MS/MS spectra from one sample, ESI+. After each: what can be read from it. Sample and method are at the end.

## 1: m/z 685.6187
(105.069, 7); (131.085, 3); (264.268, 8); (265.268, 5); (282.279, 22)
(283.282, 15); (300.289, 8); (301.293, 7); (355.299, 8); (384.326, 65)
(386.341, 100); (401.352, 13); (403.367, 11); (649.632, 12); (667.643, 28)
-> Ion formula probably C44H81N2O3+. Estimated probability 0.67. Elutes at 32.8 min.
Candidates for C44H80N2O3 [M+H]+, with the chance of each: CCCCCCCCCCCCCCCCCC(=O)NCc1cccc(CNC(=O)CCCCCCCCCCC(O)CCCCCC)c1 15%; CCCCCCCCCCCCCCCCCC(=O)NCc1ccc(CNC(=O)CCCCCCCCCCC(O)CCCCCC)cc1 (in silico) 4%; something else 81%

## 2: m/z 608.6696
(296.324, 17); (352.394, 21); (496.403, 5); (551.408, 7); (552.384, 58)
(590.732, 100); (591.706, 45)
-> Likely inorganic or metal-containing ion. A better scan would help confirm this. Estimated probability 0.78. Elutes at 32.8 min.

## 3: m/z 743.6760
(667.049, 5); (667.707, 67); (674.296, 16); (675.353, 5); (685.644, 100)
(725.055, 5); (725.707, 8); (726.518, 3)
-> Ion formula probably C49H88N2NaO+. A better scan would help confirm this. Elutes at 33.0 min.

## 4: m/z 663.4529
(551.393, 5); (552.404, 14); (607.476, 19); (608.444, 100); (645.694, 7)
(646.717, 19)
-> Composition C42H64O4P+; not identified further. A better scan would help confirm this. Some main peaks are unassigned, so the spectrum may be mixed. Elutes at 33.1 min.

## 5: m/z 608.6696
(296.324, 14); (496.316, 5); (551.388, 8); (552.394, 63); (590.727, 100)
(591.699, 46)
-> Likely inorganic or metal-containing ion. Estimated probability 0.80. Elutes at 33.2 min.

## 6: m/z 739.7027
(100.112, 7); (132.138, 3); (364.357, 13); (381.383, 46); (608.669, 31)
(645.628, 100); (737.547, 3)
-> Candidate ion formulas, none certain: C49H91N2O2+, score 0.46. Fragments with one fitting formula: 100.112 C6H14N+. Elutes at 33.3 min.

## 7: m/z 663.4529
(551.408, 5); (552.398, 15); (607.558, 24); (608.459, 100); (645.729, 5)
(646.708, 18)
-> Composition C42H64O4P+; not identified further. A better scan would help confirm this. Some main peaks are unassigned, so the spectrum may be mixed. Elutes at 33.6 min.

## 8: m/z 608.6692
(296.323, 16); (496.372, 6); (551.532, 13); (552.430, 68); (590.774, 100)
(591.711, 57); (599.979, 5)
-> Likely inorganic or metal-containing ion. Estimated probability 0.80. Elutes at 33.7 min.

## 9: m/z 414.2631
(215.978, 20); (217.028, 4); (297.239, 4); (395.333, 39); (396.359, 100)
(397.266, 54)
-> Composition C25H36NO4+; not identified further. A better scan would help confirm this. Some main peaks are unassigned, so the spectrum may be mixed. Elutes at 33.7 min.

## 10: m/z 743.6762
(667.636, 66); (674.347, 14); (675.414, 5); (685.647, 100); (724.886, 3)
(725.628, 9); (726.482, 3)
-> Candidate ion formulas, none certain: C44H92N2O4P+, score 0.08. Elutes at 33.8 min.

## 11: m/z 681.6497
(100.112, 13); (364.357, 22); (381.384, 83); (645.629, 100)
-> Main product ions: 645.629 C42H81N2O2+, 381.384 C24H49N2O+, 364.357 C24H46NO+, 100.112 C6H14N+. [M+H]+ of C42H84N2O4; a weak lead is CCCCCCC(O)CCCCCCCCCCC(=O)NCCCCCCNC(=O)CCCCCCCCCCC(O)CCCCCC or something close to it. Estimated probability 0.58. Elutes at 33.8 min.
Candidates for C42H84N2O4 [M+H]+, with the chance of each: CCCCCCC(O)CCCCCCCCCCC(=O)NCCCCCCNC(=O)CCCCCCCCCCC(O)CCCCCC 58%; something else 42%

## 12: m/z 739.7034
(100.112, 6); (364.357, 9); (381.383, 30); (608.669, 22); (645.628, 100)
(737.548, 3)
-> Candidate ion formulas, none certain: C49H91N2O2+, score 0.59. Under C49H91N2O2+: assigned ions: 645.628 C42H81N2O2+, 381.383 C24H49N2O+. Elutes at 34.0 min.

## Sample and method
Source given for the study: soil microbial community
Mass spectrometer: LTQ Orbitrap Velos Pro
This injection: material: arid grassland soil; treatment: rewetting with water to 19% gravimetric water; time: 10 min after wet-up; method: LC-MS/MS positive mode, reversed-phase lipidomics
Data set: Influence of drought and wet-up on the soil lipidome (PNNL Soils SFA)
